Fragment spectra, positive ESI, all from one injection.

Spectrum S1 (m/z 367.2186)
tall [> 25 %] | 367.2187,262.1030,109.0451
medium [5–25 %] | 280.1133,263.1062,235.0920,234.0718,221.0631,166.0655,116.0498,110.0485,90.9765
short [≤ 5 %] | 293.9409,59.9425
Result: [M+H]+ of C23H27FN2O; best candidate, uncertain: CCCCN(C)CCCC1(c2ccc(F)cc2)OCc2cc(C#N)ccc21. Likely class: Benzene and substituted derivatives. Estimated probability 0.66. Observed at 3.6 min.
Possible structures for C23H27FN2O [M+H]+ (probability): CCCCN(C)CCCC1(c2ccc(F)cc2)OCc2cc(C#N)ccc21 (0.66); not listed (0.34)
Peak assignments: 109.0451 = C7H6F+; 116.0498 = C8H6N+; 166.0655 = C12H8N+; 235.0920 = C17H12F+; 280.1133 = C18H15FNO+; 367.2187 = C23H28FN2O+ precursor

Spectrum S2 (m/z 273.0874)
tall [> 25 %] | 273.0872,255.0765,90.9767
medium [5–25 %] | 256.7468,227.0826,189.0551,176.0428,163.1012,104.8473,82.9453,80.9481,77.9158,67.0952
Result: Composition C14H13N2O4+; not identified further. A better scan would help confirm this. Observed at 3.7 min.

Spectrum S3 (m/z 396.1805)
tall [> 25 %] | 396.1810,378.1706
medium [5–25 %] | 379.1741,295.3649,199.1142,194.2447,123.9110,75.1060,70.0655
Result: Mass differences fit H2O to 378.1706. Candidate ion formulas, none certain: C23H26NO5+ 0.82. If right, neutral C23H25NO5, [M+H]+. Under C23H26NO5+: main product ions: 378.1706 C23H24NO4+, 70.0655 C4H8N+. Observed at 3.9 min.

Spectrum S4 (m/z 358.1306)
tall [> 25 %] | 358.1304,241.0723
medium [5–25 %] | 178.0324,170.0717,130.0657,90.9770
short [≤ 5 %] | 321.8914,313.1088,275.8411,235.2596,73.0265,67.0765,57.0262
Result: Mass differences fit CH3NO to 313.1088. Small ions: 170.0717 C10H8N3+, 130.0657 C9H8N+. Possible markers: 130.0657 (indole methylene). Candidate ion formulas, none certain: C20H16N5O2+ 0.09. Observed at 4.0 min.

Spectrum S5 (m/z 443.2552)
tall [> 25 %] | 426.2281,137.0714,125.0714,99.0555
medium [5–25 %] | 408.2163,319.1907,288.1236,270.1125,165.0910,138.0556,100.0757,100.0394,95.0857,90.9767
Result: Tentative composition C25H35N2O5+. Estimated probability 0.89. Observed at 4.3 min.
Peak assignments: 95.0857 = C7H11+; 99.0555 = C4H7N2O+; 100.0394 = C4H6NO2+; 100.0757 = C5H10NO+; 125.0714 = C6H9N2O+; 137.0714 = C7H9N2O+; 138.0556 = C7H8NO2+; 165.0910 = C10H13O2+; 270.1125 = C16H16NO3+; 288.1236 = C16H18NO4+; 319.1907 = C19H27O4+; 426.2281 = C25H32NO5+

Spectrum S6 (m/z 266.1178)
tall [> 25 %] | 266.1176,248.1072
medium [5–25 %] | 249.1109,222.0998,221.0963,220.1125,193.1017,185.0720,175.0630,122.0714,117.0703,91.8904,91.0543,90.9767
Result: Ion C17H16NO2+, likely [M+H]+ of C17H15NO2; structure open. Estimated probability 0.78. Observed at 4.3 min.
Peak assignments: 91.0543 = C7H7+; 117.0703 = C9H9+; 175.0630 = C10H9NO2+•; 193.1017 = C15H13+; 220.1125 = C16H14N+; 221.0963 = C16H13O+; 248.1072 = C17H14NO+; 266.1176 = C17H16NO2+ precursor

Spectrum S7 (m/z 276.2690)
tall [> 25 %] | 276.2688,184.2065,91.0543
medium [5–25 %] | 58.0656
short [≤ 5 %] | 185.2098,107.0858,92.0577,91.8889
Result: [M]+ of C19H34N; a weak lead is Benzyl-dimethyl-decylammonium, CCCCCCCCCC[N+](C)(C)Cc1ccccc1 or something close to it. Likely class: Benzene and substituted derivatives. Estimated probability 0.60. Observed at 4.5 min.
Possible structures for C19H34N [M]+ (probability): Benzyl-dimethyl-decylammonium, CCCCCCCCCC[N+](C)(C)Cc1ccccc1 (0.60); not listed (0.40)
Peak assignments: 58.0656 = C3H8N+; 91.0543 = C7H7+; 107.0858 = C8H11+; 184.2065 = C12H26N+; 276.2688 = C19H34N+ precursor

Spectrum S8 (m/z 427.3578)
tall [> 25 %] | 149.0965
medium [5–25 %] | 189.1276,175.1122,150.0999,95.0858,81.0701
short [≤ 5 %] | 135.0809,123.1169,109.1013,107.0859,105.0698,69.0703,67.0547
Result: Ion C29H47O2+, likely [M+H]+ of C29H46O2; structure open. Likely class: Prenol lipids. Estimated probability 0.83. Observed at 4.7 min.
Possible structures for C29H46O2 [M+H]+ (probability): CC(C)=CCCC(C)=CCCC(C)CCCC1(C)CCc2c(C)c(O)c(C)c(C)c2O1 (0.14); CC(=CCCC1(C)CCc2c(C)cc(C)c(C)c2O1)CCC=C(C)CCCC(C)CO (in silico) (0.09); not listed (0.77)
Peak assignments: 67.0547 = C5H7+; 69.0703 = C5H9+; 81.0701 = C6H9+; 95.0858 = C7H11+; 105.0698 = C8H9+; 107.0859 = C8H11+; 109.1013 = C8H13+; 123.1169 = C9H15+; 135.0809 = C9H11O+; 149.0965 = C10H13O+; 175.1122 = C12H15O+; 189.1276 = C13H17O+

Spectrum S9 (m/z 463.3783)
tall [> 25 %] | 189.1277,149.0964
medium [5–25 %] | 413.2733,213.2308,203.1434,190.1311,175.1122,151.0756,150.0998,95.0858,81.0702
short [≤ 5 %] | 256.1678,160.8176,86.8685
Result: Ion C29H51O4+, likely [M+H]+ of C29H50O4; structure open. Estimated probability 0.82. Observed at 4.7 min.
Peak assignments: 81.0702 = C6H9+; 95.0858 = C7H11+; 149.0964 = C10H13O+; 151.0756 = C9H11O2+; 175.1122 = C12H15O+; 189.1277 = C13H17O+; 203.1434 = C14H19O+

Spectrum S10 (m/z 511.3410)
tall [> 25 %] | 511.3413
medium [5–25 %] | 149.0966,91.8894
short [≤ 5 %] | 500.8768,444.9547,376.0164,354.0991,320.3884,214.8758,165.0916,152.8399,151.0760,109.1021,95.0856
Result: Small ions: 165.0916 C10H13O2+, 151.0760 C9H11O2+, 149.0966 C10H13O+, 95.0856 C7H11+. Observed at 5.0 min.

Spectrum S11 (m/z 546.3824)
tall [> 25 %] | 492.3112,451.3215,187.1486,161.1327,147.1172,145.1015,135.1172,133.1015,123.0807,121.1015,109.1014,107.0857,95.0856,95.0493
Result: Small ions: 161.1327 C12H17+, 147.1172 C11H15+, 145.1015 C11H13+, 135.1172 C10H15+, 133.1015 C10H13+, 123.0807 C8H11O+, 121.1015 C9H13+, 109.1014 C8H13+, 107.0857 C8H11+, 95.0856 C7H11+, 95.0493 C6H7O+. Candidate ion formulas, none certain: C29H56NO6S+ 0.16. Observed at 5.1 min.

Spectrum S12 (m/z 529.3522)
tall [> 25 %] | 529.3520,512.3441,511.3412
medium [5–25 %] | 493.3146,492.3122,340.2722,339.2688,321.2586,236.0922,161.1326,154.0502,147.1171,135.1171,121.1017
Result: Tentative composition C32H49O6+. A better scan would help confirm this. Observed at 5.2 min.

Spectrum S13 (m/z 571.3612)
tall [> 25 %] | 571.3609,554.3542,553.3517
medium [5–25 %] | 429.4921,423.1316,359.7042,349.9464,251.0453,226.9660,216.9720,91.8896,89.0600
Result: Tentative composition C32H52NaO7+. Observed at 5.2 min.

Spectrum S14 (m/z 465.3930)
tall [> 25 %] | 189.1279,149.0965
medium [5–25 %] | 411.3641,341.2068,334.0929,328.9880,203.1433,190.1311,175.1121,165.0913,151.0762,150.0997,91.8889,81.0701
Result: Ion C29H53O4+, likely [M+H]+ of C29H52O4; structure open. Estimated probability 0.74. Observed at 5.3 min.
Peak assignments: 81.0701 = C6H9+; 149.0965 = C10H13O+; 151.0762 = C9H11O2+; 165.0913 = C10H13O2+; 175.1121 = C12H15O+; 189.1279 = C13H17O+; 203.1433 = C14H19O+; 411.3641 = C29H47O+

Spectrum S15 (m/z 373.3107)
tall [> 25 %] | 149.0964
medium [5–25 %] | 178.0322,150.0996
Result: Small ions: 149.0964 C10H13O+. Candidate ion formulas, none certain: C25H41O2+ 0.49. Observed at 6.0 min.

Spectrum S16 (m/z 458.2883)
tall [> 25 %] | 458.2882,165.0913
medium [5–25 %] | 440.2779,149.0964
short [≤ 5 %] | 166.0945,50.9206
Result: Ion C25H41NNaO5+, likely [M+Na]+ of C25H41NO5; structure open. Likely class: Benzene and substituted derivatives. This ion alone may not settle the call. Estimated probability 0.85. Observed at 6.0 min.
Peak assignments: 149.0964 = C10H13O+; 165.0913 = C10H13O2+; 440.2779 = C25H39NNaO4+; 458.2882 = C25H41NNaO5+ precursor

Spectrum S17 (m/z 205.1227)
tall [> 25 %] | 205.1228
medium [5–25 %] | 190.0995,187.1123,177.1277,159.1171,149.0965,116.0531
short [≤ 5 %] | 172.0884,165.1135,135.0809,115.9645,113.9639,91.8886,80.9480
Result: Ion C13H17O2+, likely [M+H]+ of C13H16O2; structure open. Estimated probability 0.86. Observed at 6.0 min.
Possible structures for C13H16O2 [M+H]+ (probability): 2,5,7,8-tetramethyl-2H-chromen-6-ol, Cc1c(C)c2c(c(C)c1O)C=CC(C)O2 (0.41); 5-methoxy-2,6,7-trimethyl-2,3-dihydroinden-1-one, COc1cc2c(c(C)c1C)C(=O)C(C)C2 (0.06); not listed (0.53)
Peak assignments: 135.0809 = C9H11O+; 149.0965 = C10H13O+; 159.1171 = C12H15+; 172.0884 = C12H12O+•; 177.1277 = C12H17O+; 187.1123 = C13H15O+; 190.0995 = C12H14O2+•; 205.1228 = C13H17O2+ precursor

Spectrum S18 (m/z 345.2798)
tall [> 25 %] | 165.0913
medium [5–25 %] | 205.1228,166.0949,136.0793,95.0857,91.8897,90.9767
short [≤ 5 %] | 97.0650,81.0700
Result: Tentative composition C23H37O2+. Estimated probability 0.65. Observed at 6.1 min.
Possible structures for C23H36O2 [M+H]+ (probability): 2-dec-2-enyl-2,5,7,8-tetramethyl-3,4-dihydrochromen-6-ol, CCCCCCCC=CCC1(C)CCc2c(C)c(O)c(C)c(C)c2O1 (0.13); Cc1c(C)c2c(c(C)c1O)CCC(C)(C(C)(C)CCC1CC1(C)C)O2 (0.05); not listed (0.82)
Peak assignments: 81.0700 = C6H9+; 95.0857 = C7H11+; 97.0650 = C6H9O+; 165.0913 = C10H13O2+; 205.1228 = C13H17O2+

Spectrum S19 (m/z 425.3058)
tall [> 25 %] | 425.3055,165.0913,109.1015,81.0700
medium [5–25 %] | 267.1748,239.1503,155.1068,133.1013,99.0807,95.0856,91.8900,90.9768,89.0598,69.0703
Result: Ion C28H41O3+, likely [M+H]+ of C28H40O3; structure open. Likely class: Steroids and steroid derivatives. Estimated probability 0.77. Observed at 6.6 min.
Peak assignments: 69.0703 = C5H9+; 81.0700 = C6H9+; 95.0856 = C7H11+; 99.0807 = C6H11O+; 109.1015 = C8H13+; 133.1013 = C10H13+; 155.1068 = C9H15O2+; 165.0913 = C10H13O2+; 267.1748 = C19H23O+; 425.3055 = C28H41O3+ precursor

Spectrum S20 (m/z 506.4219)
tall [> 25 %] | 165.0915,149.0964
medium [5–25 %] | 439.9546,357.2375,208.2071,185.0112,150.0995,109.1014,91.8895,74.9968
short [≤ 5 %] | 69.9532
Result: Small ions: 165.0915 C10H13O2+, 149.0964 C10H13O+, 109.1014 C8H13+. Candidate ion formulas, none certain: C31H56NO4+ 0.29. Observed at 6.6 min.

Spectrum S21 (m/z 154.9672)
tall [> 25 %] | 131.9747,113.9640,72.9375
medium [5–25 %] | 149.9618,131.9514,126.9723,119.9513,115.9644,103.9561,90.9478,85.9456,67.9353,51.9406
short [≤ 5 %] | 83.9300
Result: Likely inorganic or metal-containing ion. Estimated probability 0.80. Observed at 8.4 min.

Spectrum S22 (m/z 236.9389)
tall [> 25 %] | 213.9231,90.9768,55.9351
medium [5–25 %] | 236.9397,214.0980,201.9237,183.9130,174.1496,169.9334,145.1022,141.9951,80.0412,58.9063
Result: Likely inorganic or metal-containing ion. Estimated probability 0.80. Observed at 9.1 min.

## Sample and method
Sample origin: Homo sapiens
Instrument: Q Exactive
Preparation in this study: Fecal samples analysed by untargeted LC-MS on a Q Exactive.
Material: feces
Clinical group: inflammatory bowel disease
Data set: IBD Stool Samples Metabolomics
Keywords: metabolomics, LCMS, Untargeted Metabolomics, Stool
